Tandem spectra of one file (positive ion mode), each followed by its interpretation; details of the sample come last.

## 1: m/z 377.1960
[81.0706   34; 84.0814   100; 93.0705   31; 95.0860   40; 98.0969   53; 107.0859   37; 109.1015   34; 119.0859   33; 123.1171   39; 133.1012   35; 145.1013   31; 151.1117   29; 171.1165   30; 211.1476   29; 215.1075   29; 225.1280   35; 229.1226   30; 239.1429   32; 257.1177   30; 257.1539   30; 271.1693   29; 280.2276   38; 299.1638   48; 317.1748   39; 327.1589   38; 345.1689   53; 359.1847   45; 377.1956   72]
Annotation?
Precursor loses C2H4O2 to 317.1748. By mass alone: 98.0969 C6H12N+, 95.0860 C7H11+, 84.0814 C5H10N+. Possible markers: 84.0814 (lysine or pipecolate immonium). No confident formula. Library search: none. tR 541 s.

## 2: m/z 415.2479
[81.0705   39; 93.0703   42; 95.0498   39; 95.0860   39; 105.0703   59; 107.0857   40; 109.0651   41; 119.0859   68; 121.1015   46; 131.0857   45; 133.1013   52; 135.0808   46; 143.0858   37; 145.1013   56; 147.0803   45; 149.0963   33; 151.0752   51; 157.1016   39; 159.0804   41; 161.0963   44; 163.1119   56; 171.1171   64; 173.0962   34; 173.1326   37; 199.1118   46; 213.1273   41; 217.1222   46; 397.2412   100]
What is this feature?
The ion is C25H35O5+. Estimated probability 1.00. tR 546 s.

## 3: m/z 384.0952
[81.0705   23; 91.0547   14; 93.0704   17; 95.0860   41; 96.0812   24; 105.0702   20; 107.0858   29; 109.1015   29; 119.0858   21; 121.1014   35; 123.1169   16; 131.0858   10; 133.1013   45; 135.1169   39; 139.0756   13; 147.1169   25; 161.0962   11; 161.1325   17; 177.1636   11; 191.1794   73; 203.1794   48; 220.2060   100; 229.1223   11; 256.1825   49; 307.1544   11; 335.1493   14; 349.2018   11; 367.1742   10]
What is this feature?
By mass alone: 135.1169 C10H15+, 133.1013 C10H13+, 95.0860 C7H11+. No confident formula. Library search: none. tR 546 s.

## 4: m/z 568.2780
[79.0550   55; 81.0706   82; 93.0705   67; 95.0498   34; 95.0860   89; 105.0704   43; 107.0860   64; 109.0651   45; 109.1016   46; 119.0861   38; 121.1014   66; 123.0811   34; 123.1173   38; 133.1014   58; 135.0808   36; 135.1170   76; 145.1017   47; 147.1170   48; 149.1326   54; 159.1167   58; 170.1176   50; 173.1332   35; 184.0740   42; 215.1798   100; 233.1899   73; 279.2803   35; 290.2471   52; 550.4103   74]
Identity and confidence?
By mass alone: 135.1170 C10H15+, 95.0860 C7H11+, 81.0706 C6H9+. No confident formula. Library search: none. tR 549 s.

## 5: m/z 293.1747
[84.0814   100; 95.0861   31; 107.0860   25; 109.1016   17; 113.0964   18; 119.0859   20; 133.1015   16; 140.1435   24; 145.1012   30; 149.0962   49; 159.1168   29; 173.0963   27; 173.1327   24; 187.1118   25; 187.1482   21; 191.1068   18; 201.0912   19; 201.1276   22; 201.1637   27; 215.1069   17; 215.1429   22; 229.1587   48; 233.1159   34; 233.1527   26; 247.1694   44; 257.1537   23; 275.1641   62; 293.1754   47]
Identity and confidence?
Precursor loses H2O to 275.1641, 2 H2O to 257.1537, CH2O2 to 247.1694, CH2O2 + H2O to 229.1587. By mass alone: 149.0962 C10H13O+, 95.0861 C7H11+, 84.0814 C5H10N+. Possible markers: 84.0814 (lysine or pipecolate immonium). No confident formula. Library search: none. tR 540 s.

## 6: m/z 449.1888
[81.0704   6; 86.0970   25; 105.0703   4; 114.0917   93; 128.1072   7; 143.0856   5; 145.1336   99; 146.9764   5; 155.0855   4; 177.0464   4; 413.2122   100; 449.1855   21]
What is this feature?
By mass alone: 145.1336 C7H17N2O+, 114.0917 C6H12NO+, 86.0970 C5H12N+. Possible markers: 86.0970 (leucine or isoleucine immonium). No confident formula. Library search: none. tR 551 s.

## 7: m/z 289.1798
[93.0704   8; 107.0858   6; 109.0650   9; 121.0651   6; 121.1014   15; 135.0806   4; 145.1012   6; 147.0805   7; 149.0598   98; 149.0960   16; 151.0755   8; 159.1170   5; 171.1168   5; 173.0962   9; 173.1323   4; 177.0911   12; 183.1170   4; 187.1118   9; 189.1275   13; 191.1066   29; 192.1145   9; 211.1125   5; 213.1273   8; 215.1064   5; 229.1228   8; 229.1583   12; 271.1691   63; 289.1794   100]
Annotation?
Precursor loses H2O to 271.1691, C2H4O2 to 229.1583. C18H25O3+; most likely C18H24O3 as [M+H]+. No structure assigned. Estimated probability 0.90. tR 542 s.

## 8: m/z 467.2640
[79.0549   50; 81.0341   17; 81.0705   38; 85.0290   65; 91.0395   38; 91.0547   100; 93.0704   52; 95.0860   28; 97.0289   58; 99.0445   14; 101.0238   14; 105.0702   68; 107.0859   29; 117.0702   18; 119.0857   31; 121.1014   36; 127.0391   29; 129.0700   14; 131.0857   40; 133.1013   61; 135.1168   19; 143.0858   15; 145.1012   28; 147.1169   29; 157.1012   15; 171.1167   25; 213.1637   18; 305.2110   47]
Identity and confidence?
Precursor loses C6H10O5 to 305.2110. Likely the lipid MGMG 16:4 (C25H40O9, [M+H-H2O]+). Estimated probability 0.77. tR 550 s.

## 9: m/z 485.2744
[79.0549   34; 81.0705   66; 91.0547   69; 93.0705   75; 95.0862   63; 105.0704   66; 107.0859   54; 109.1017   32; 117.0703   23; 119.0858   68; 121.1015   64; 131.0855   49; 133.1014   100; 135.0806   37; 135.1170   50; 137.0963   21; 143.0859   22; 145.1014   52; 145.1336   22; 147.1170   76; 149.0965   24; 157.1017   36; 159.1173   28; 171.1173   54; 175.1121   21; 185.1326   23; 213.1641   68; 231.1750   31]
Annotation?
Tentatively the lipid MGMG 16:4 (C25H40O9, [M+H]+). Estimated probability 0.59. tR 551 s.

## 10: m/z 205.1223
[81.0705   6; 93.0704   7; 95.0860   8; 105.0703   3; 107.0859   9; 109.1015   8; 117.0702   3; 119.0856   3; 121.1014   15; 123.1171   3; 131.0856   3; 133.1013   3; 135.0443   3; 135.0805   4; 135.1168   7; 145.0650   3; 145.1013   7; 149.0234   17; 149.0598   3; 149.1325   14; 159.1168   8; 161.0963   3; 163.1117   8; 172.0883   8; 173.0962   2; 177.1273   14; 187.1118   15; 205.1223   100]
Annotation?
Precursor loses H2O to 187.1118, CO to 177.1273, C2H2O to 163.1117, CH2O2 to 159.1168. By mass alone: 149.1325 C11H17+, 121.1014 C9H13+, 107.0859 C8H11+. No confident formula. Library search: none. tR 551 s.

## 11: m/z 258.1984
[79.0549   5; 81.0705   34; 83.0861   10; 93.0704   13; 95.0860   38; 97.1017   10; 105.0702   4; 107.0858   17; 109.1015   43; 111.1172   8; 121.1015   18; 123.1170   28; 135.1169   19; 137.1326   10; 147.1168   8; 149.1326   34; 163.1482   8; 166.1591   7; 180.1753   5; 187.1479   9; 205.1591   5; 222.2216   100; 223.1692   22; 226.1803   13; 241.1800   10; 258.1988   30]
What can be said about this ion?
Precursor loses HCl to 222.2216. By mass alone: 149.1326 C11H17+, 109.1015 C8H13+, 95.0860 C7H11+. No confident formula. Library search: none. tR 544 s.

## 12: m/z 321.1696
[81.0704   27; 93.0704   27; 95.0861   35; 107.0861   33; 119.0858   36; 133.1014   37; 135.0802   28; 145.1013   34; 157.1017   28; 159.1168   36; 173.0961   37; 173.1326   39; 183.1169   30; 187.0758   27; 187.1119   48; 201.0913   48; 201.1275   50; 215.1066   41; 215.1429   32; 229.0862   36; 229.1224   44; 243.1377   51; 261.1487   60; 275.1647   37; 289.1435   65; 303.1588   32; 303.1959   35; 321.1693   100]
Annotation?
Precursor loses CH4O to 289.1435, CH2O2 to 275.1647, C2H4O2 to 261.1487, C6H10O5 to 159.1168. C18H25O5+; most likely C18H24O5 as [M+H]+. No structure assigned. Estimated probability 0.86. tR 541 s.

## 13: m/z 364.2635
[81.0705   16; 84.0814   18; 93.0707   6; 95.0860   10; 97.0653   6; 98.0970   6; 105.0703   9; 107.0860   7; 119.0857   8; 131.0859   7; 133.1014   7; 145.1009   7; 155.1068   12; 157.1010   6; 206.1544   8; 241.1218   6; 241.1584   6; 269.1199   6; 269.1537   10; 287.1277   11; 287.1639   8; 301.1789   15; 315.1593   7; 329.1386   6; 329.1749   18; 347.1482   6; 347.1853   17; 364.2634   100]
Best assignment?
By mass alone: 155.1068 C9H15O2+, 84.0814 C5H10N+, 81.0705 C6H9+. Possible markers: 84.0814 (lysine or pipecolate immonium). No confident formula. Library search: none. tR 543 s.

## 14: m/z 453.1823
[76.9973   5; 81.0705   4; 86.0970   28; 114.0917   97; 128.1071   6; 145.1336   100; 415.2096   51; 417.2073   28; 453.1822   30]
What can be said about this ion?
Precursor loses HCl to 417.2073. By mass alone: 145.1336 C7H17N2O+, 114.0917 C6H12NO+, 86.0970 C5H12N+. Possible markers: 86.0970 (leucine or isoleucine immonium). No confident formula. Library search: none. tR 549 s.

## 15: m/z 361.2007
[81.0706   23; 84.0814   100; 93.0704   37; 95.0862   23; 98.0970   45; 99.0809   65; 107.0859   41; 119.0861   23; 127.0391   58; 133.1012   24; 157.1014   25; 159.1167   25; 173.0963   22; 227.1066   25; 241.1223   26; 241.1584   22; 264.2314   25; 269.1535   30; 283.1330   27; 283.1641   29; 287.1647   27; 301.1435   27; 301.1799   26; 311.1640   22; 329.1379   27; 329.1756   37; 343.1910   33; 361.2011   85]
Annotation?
Precursor loses H2O to 343.1910, CH4O to 329.1756, C2H4O2 to 301.1799. By mass alone: 127.0391 C6H7O3+, 99.0809 C6H11O+, 84.0814 C5H10N+. Possible markers: 84.0814 (lysine or pipecolate immonium). No confident formula. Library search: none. tR 542 s.

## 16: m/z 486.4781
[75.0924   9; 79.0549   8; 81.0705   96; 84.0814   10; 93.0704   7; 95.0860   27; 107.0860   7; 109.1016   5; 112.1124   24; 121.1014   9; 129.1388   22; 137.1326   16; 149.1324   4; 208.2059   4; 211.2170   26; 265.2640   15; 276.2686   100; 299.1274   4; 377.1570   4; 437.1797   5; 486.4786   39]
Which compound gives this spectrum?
C32H60N3+; most likely C32H59N3 as [M+H]+. No structure assigned. Estimated probability 0.78. tR 543 s.
Candidates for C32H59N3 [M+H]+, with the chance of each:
CC(C)=CCCC(C)=CCCC(C)=CCNCCCCNCCCNCC=C(C)CCC=C(C)C (in silico): 7%
CC(C)=CCCC(C)=CCCC(C)=CCNCCCCN(CC=C(C)CCC=C(C)C)CCCN (in silico): 3%
none of these: 90%

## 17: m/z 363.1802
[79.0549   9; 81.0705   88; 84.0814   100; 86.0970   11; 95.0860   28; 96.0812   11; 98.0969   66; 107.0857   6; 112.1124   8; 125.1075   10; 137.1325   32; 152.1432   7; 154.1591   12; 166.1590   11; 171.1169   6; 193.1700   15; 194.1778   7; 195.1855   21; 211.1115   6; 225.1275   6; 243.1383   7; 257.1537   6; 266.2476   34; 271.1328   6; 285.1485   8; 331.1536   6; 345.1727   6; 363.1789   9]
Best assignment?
By mass alone: 98.0969 C6H12N+, 84.0814 C5H10N+, 81.0705 C6H9+. Possible markers: 84.0814 (lysine or pipecolate immonium). No confident formula. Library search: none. tR 539 s.

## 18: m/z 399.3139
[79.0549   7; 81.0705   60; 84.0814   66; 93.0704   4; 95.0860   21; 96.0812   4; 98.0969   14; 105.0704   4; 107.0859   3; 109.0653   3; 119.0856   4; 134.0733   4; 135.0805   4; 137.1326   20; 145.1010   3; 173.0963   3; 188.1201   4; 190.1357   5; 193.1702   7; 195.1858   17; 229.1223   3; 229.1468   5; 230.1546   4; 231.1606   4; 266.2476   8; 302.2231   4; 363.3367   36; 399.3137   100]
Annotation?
By mass alone: 95.0860 C7H11+, 84.0814 C5H10N+, 81.0705 C6H9+. Possible markers: 84.0814 (lysine or pipecolate immonium). No confident formula. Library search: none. tR 545 s.

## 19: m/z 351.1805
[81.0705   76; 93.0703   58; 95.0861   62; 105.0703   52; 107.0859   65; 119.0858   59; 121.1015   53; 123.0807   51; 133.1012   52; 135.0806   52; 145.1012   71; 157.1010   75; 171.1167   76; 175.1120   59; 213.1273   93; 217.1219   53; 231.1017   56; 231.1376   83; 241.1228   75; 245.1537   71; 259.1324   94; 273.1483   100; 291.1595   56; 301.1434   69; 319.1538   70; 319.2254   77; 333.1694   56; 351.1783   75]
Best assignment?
Precursor loses C2H4O2 to 291.1595, C6H12O6 to 171.1167. C19H27O6+; most likely C19H26O6 as [M+H]+. No structure assigned. Estimated probability 0.86. tR 542 s.

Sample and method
Source given for the study: environmental samples
Mass spectrometer: Q Exactive
Preparation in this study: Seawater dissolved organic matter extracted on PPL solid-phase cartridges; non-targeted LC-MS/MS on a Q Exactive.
Extract: PPL solid-phase extraction
Material: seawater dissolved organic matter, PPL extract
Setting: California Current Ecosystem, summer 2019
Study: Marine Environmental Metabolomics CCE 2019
Keywords: Metabolomics, Dissolved Organic Matter, DOM, Environmental Metabolomics, California Current Ecosystem
